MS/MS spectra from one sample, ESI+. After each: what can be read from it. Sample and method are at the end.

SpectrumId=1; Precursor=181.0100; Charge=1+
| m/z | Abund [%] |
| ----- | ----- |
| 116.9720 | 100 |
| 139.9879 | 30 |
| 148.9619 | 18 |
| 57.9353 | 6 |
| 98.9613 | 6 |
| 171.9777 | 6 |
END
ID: Reads as inorganic or metal-containing ion. Confidence 0.80. Retention time: 6.7 min.

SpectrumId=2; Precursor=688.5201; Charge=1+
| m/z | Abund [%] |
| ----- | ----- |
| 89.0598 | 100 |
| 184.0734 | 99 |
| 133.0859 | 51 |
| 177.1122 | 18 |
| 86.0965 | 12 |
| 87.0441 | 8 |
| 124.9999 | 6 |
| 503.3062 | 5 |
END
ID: Fragments with one fitting formula: 133.0859 C6H13O3+, 89.0598 C4H9O2+, 87.0441 C4H7O2+, 86.0965 C5H12N+. Commonly read as 133.0859 (polyethylene glycol unit), 89.0598 (polyethylene glycol unit), though other structures fit. No confident formula. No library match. Retention time: 6.9 min.

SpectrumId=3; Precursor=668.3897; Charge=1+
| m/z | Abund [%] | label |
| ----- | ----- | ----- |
| 485.3237 | 100 |  |
| 86.0966 | 80 | C5H12N+ |
| 146.9819 | 59 | C2H5NaO4P+ |
| 184.0738 | 48 |  |
| 609.3167 | 45 | C30H51NaO9P+ (loss of C3H9N) |
| 109.0649 | 15 | C7H9O+ |
| 486.3270 | 13 |  |
| 189.0520 | 6 |  |
| 441.2379 | 5 | C21H39NaO6P+ |
| 610.3173 | 5 |  |
| 124.9995 | 4 |  |
END
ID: Ion formula probably C33H60NNaO9P+. Retention time: 6.9 min.

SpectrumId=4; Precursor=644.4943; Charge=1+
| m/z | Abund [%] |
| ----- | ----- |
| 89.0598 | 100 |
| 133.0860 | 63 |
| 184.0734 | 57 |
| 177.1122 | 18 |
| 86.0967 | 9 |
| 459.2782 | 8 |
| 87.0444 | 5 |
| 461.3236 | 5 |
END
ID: Fragments with one fitting formula: 133.0860 C6H13O3+, 89.0598 C4H9O2+, 87.0444 C4H7O2+, 86.0967 C5H12N+. Commonly read as 133.0860 (polyethylene glycol unit), 89.0598 (polyethylene glycol unit), though other structures fit. No confident formula. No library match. Retention time: 6.9 min.

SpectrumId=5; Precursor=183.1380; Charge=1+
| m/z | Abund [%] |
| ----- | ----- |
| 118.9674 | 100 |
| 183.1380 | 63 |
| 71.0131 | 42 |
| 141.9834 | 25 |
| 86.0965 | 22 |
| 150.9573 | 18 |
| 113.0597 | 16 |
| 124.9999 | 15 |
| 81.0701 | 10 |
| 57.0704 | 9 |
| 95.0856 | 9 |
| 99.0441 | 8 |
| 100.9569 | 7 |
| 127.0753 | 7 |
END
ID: Fragments with one fitting formula: 127.0753 C7H11O2+, 113.0597 C6H9O2+, 99.0441 C5H7O2+, 95.0856 C7H11+, 81.0701 C6H9+, 71.0131 C3H3O2+, 57.0704 C4H9+. No confident formula. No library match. Retention time: 6.9 min.

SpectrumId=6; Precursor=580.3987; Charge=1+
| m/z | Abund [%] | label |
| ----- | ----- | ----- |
| 184.0734 | 100 | C5H15NO4P+ |
| 439.3047 | 18 |  |
| 86.0966 | 11 | C5H12N+ |
| 99.0441 | 7 | C5H7O2+ |
| 127.0389 | 6 | C6H7O3+ |
| 125.0001 | 4 | C2H6O4P+ |
| 57.0704 | 4 | C4H9+ |
END
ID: Likely the lipid PC 21:0 (C29H58NO8P, [M+H]+). Confidence 0.73. Retention time: 6.8 min.

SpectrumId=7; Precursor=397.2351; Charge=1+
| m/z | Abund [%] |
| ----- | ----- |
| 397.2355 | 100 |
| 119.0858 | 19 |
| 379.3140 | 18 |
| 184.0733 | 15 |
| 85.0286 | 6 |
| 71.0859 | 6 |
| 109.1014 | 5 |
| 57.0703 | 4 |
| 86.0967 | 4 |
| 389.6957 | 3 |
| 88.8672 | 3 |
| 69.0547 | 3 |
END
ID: Fragments with one fitting formula: 119.0858 C9H11+, 109.1014 C8H13+, 86.0967 C5H12N+, 85.0286 C4H5O2+, 71.0859 C5H11+, 57.0703 C4H9+. No confident formula. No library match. Retention time: 6.6 min.

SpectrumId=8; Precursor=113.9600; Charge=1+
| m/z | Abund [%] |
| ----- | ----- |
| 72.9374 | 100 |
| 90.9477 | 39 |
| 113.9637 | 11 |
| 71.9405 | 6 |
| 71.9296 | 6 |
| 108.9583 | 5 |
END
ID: Reads as inorganic or metal-containing ion. Confidence 0.80. Retention time: 6.9 min.

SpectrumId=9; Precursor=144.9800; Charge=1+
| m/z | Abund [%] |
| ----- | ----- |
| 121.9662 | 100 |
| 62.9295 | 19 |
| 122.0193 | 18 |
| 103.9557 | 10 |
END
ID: Reads as inorganic or metal-containing ion. Confidence 0.80. Retention time: 6.7 min.

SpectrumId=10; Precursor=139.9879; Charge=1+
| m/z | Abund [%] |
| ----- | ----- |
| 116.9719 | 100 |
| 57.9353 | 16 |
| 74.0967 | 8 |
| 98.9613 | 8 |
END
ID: Reads as inorganic or metal-containing ion. A better scan would help confirm this. Confidence 0.78. Retention time: 6.8 min.

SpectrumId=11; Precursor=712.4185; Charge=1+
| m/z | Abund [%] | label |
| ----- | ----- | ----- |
| 86.0966 | 100 | C5H12N+ |
| 184.0739 | 69 |  |
| 529.3503 | 56 |  |
| 146.9824 | 45 | C2H5NaO4P+ |
| 653.3411 | 29 | C32H55NaO10P+ (loss of C3H9N) |
| 71.0858 | 11 | C5H11+ |
| 320.2439 | 9 | C16H34NO5+ |
| 585.5830 | 8 |  |
| 666.7706 | 8 |  |
| 316.2555 | 8 |  |
| 71.0735 | 8 |  |
| 63.9474 | 7 |  |
END
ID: Ion formula probably C35H64NNaO10P+. Retention time: 6.8 min.

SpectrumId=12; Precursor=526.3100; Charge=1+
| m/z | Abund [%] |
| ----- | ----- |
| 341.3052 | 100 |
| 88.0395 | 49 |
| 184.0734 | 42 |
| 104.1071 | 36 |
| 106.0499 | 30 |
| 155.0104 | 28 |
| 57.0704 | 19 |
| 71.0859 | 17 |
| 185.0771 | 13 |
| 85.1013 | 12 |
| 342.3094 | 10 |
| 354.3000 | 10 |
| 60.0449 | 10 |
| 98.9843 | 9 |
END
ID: Fragments with one fitting formula: 106.0499 C3H8NO3+, 104.1071 C5H14NO+, 88.0395 C3H6NO2+, 85.1013 C6H13+, 71.0859 C5H11+, 60.0449 C2H6NO+, 57.0704 C4H9+. Commonly read as 104.1071 (choline), though other structures fit. No confident formula. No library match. Retention time: 6.9 min.

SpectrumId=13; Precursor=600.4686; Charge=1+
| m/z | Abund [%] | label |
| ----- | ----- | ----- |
| 89.0598 | 100 | C4H9O2+ |
| 133.0860 | 66 | C6H13O3+ |
| 177.1122 | 17 | C8H17O4+ |
| 415.2536 | 12 | C18H39O10+ |
| 87.0442 | 5 | C4H7O2+ |
END
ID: [M+NH4]+ of C30H62O10; probably Polidocanol, CCCCCCCCCCCCOCCOCCOCCOCCOCCOCCOCCOCCOCCO or a near isomer. Class: Organooxygen compounds. Confidence 0.86. Retention time: 7.0 min.
Candidates for C30H62O10 [M+NH4]+, with the chance of each: Polidocanol, CCCCCCCCCCCCOCCOCCOCCOCCOCCOCCOCCOCCOCCO: 0.86 | something else: 0.14

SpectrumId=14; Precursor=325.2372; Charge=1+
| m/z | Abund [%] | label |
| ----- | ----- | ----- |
| 111.0805 | 100 | C7H11O+ |
| 55.0184 | 30 | C3H3O+ |
| 83.0857 | 19 | C6H11+ |
| 137.0963 | 18 | C9H13O+ |
| 307.2273 | 17 | C19H31O3+ (loss of H2O) |
| 151.1118 | 15 | C10H15O+ |
| 95.0855 | 14 | C7H11+ |
| 121.1013 | 14 | C9H13+ |
| 55.0548 | 12 | C4H7+ |
| 93.0700 | 10 | C7H9+ |
| 325.2408 | 10 | C19H33O4+ (precursor) |
| 275.2005 | 9 | C18H27O2+ (loss of CH6O2) |
| 149.0963 | 9 | C10H13O+ |
| 109.1012 | 8 | C8H13+ |
END
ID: A weak lead: FA 18:3;O2 methyl ester, C19H32O4, [M+H]+. Confidence 0.53. Retention time: 6.8 min.

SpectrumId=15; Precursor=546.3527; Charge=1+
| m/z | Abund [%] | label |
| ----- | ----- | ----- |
| 146.9818 | 100 | C2H5NaO4P+ |
| 487.2788 | 36 | C23H45NaO7P+ (loss of C3H9N) |
| 341.3057 | 32 | C21H41O3+ |
| 86.0965 | 31 | C5H12N+ |
| 546.3558 | 23 | C26H54NNaO7P+ (precursor) |
| 57.0706 | 8 | C4H9+ |
| 104.1076 | 7 | C5H14NO+ |
| 71.0861 | 6 | C5H11+ |
| 488.2888 | 6 |  |
| 184.0740 | 6 |  |
| 85.1016 | 4 | C6H13+ |
| 81.0700 | 4 | C6H9+ |
| 373.7495 | 4 |  |
END
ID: Ion C26H54NNaO7P+, likely [M+Na]+ of C26H54NO7P; structure open. Confidence 0.99. Retention time: 6.8 min.

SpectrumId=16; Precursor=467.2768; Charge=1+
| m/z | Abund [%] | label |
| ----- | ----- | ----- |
| 313.2733 | 100 | C19H37O3+ |
| 155.0105 | 62 | C3H8O5P+ |
| 71.0858 | 24 | C5H11+ |
| 57.0704 | 21 | C4H9+ |
| 95.0860 | 17 | C7H11+ |
| 85.1016 | 13 | C6H13+ |
| 83.0860 | 8 | C6H11+ |
| 98.9844 | 7 | H4O4P+ |
| 314.2782 | 7 |  |
| 57.0342 | 7 | C3H5O+ |
| 184.0740 | 5 |  |
| 109.1011 | 5 | C8H13+ |
| 239.2380 | 5 | C16H31O+ |
| 81.0704 | 4 | C6H9+ |
END
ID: Ion formula probably C22H44O8P+. Class: Glycerophospholipids. Confidence 0.68. Retention time: 6.7 min.

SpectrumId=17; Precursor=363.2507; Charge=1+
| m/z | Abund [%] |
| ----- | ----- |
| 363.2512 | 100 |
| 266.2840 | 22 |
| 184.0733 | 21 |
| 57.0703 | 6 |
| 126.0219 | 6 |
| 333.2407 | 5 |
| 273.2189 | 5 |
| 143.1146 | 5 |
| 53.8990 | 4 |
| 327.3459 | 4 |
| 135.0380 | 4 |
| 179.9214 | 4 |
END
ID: Mass differences fit CH2O to 333.2407. Fragments with one fitting formula: 57.0703 C4H9+. No confident formula. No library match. Retention time: 6.8 min.

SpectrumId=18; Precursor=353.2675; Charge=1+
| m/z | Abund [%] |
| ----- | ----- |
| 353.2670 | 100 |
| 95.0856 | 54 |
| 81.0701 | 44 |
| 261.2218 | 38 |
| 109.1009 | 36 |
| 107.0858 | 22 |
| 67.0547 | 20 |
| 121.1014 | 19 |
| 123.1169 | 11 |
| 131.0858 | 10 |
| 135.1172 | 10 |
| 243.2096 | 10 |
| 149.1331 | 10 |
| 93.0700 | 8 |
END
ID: Fragments with one fitting formula: 149.1331 C11H17+, 135.1172 C10H15+, 131.0858 C10H11+, 123.1169 C9H15+, 121.1014 C9H13+, 109.1009 C8H13+, 107.0858 C8H11+, 95.0856 C7H11+, 93.0700 C7H9+, 81.0701 C6H9+, 67.0547 C5H7+. No confident formula. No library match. Retention time: 6.9 min.

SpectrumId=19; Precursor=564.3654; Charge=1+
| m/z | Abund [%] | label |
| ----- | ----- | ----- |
| 364.2618 | 100 | C18H39NO4P+ |
| 266.2845 | 69 | C18H36N+ |
| 81.0701 | 55 | C6H9+ |
| 183.1018 | 55 | C10H15O3+ |
| 127.0755 | 46 | C7H11O2+ |
| 104.1070 | 41 | C5H14NO+ |
| 109.0650 | 39 | C7H9O+ |
| 173.0805 | 11 | C8H13O4+ |
| 99.0440 | 11 | C5H7O2+ |
| 201.0752 | 10 | C9H13O5+ |
| 84.0809 | 10 | C5H10N+ |
| 57.0341 | 9 | C3H5O+ |
| 201.1122 | 7 | C10H17O4+ |
| 127.0391 | 7 | C6H7O3+ |
END
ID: Likely the lipid PE 23:1 (C28H54NO8P, [M+H]+). A better scan would help confirm this. Confidence 0.77. Retention time: 6.9 min.

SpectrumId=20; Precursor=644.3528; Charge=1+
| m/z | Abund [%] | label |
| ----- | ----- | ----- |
| 461.2858 | 100 |  |
| 86.0966 | 94 | C5H12N+ |
| 146.9819 | 76 | C2H5NaO4P+ |
| 585.2794 | 40 | C27H47NaO10P+ (loss of C3H9N) |
| 184.0733 | 20 |  |
| 462.2881 | 15 |  |
| 99.0441 | 14 | C5H7O2+ |
| 127.0391 | 11 | C6H7O3+ |
| 644.3514 | 10 | C30H56NNaO10P+ (precursor) |
| 57.0703 | 9 | C4H9+ |
| 441.2384 | 9 | C21H39NaO6P+ |
| 71.0858 | 9 | C5H11+ |
| 439.3077 | 8 |  |
| 81.0699 | 6 | C6H9+ |
END
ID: Ion formula probably C30H56NNaO10P+. Confidence 0.73. Retention time: 6.8 min.

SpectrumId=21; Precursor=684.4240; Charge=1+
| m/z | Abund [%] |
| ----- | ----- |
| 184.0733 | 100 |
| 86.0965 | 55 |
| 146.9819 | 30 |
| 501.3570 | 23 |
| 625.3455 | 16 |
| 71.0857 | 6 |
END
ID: Fragments with one fitting formula: 86.0965 C5H12N+, 71.0857 C5H11+. No confident formula. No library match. Retention time: 6.8 min.

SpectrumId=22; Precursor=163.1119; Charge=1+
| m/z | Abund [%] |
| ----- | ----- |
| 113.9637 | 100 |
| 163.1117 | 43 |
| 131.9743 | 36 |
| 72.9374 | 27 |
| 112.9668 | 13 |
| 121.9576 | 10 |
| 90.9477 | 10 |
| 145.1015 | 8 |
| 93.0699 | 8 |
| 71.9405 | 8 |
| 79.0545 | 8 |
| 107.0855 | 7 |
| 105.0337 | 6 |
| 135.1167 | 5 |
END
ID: Ion formula probably C11H15O+. Much of the strong signal is not assigned to this ion. Retention time: 6.9 min.

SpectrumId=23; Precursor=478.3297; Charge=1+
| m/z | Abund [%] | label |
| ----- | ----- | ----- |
| 86.0966 | 100 | C5H12N+ |
| 478.3293 | 92 | C24H49NO6P+ (precursor) |
| 163.0156 | 29 | C5H8O4P+ |
| 125.0001 | 22 | C2H6O4P+ |
| 184.0733 | 16 | C5H15NO4P+ |
| 419.2578 | 15 | C21H40O6P+ (loss of C3H9N) |
| 71.0858 | 9 | C5H11+ |
| 57.0703 | 8 | C4H9+ |
| 181.0263 | 7 | C5H10O5P+ |
| 71.0733 | 7 |  |
| 95.0856 | 6 | C7H11+ |
END
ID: Likely the lipid LPC 16:0 (C24H50NO7P, [M+H-H2O]+). Confidence 0.70. Retention time: 6.6 min.

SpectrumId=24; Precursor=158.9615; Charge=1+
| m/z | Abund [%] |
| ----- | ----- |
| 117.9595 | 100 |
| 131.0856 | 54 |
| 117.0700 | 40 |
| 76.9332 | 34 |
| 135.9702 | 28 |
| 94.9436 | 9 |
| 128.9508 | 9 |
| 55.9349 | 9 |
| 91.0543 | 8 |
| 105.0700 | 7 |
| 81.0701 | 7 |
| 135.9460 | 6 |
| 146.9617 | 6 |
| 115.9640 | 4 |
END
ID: Reads as inorganic or metal-containing ion. Confidence 0.80. Retention time: 6.7 min.

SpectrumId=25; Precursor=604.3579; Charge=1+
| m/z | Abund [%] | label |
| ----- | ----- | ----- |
| 184.0733 | 100 | C5H15NO4P+ |
| 463.3481 | 14 |  |
| 86.0966 | 13 | C5H12N+ |
| 124.9999 | 7 | C2H6O4P+ |
END
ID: Ion formula probably C30H55NO9P+. Confidence 0.58. Retention time: 6.9 min.

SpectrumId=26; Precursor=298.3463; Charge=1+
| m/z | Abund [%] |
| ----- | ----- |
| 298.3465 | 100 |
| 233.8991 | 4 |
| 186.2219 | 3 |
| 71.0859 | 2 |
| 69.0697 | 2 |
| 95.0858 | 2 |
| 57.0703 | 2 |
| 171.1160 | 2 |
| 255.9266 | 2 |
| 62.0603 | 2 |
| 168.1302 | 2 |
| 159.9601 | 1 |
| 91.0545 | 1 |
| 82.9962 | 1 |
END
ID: Ion formula probably C20H44N+. A better scan would help confirm this. Retention time: 6.7 min.

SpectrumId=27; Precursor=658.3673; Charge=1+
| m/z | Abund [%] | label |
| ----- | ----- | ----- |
| 475.3022 | 100 |  |
| 86.0966 | 85 | C5H12N+ |
| 146.9818 | 66 | C2H5NaO4P+ |
| 599.2932 | 28 |  |
| 184.0731 | 25 |  |
| 71.0859 | 10 | C5H11+ |
| 476.3085 | 10 |  |
| 367.2861 | 9 | C22H39O4+ |
| 57.0704 | 6 | C4H9+ |
| 85.1014 | 5 | C6H13+ |
| 113.0598 | 5 | C6H9O2+ |
| 95.0855 | 5 | C7H11+ |
| 141.0547 | 4 | C7H9O3+ |
| 343.0567 | 4 |  |
END
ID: Ion formula probably C31H58NNaO10P+. Retention time: 6.9 min.

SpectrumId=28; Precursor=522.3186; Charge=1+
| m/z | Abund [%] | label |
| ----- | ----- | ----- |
| 159.0653 | 100 | C7H11O4+ |
| 85.0285 | 85 | C4H5O2+ |
| 364.2613 | 40 | C18H39NO4P+ |
| 184.0734 | 27 | C5H15NO4P+ |
| 266.2838 | 25 | C18H36N+ |
| 104.1071 | 14 | C5H14NO+ |
| 57.0340 | 7 | C3H5O+ |
| 365.2628 | 7 |  |
| 86.0966 | 6 | C5H12N+ |
| 160.0686 | 6 |  |
END
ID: A weak lead: PE O-20:2;O, C25H48NO8P, [M+H]+. Confidence 0.91. Retention time: 6.6 min.

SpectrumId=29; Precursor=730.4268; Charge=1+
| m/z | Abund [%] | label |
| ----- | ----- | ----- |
| 184.0733 | 100 |  |
| 86.0966 | 68 | C5H12N+ |
| 547.3611 | 46 |  |
| 671.3555 | 19 | C32H57NaO11P+ (loss of C3H9N) |
| 146.9818 | 13 | C2H5NaO4P+ |
| 125.0001 | 5 |  |
END
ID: Ion formula probably C35H66NNaO11P+. Class: Glycerophospholipids. Confidence 0.89. Retention time: 6.7 min.

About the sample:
Sample origin: Mus musculus
Mass spectrometer: Q Exactive
Run details: method: C18 reverse phase, positive ESI, Q Exactive; sex: female; extract: methanol-water (1:1); material: kidney
Dataset: ABX 3D Mouse Plates 17-21
Tags: Antibiotics, mouse models
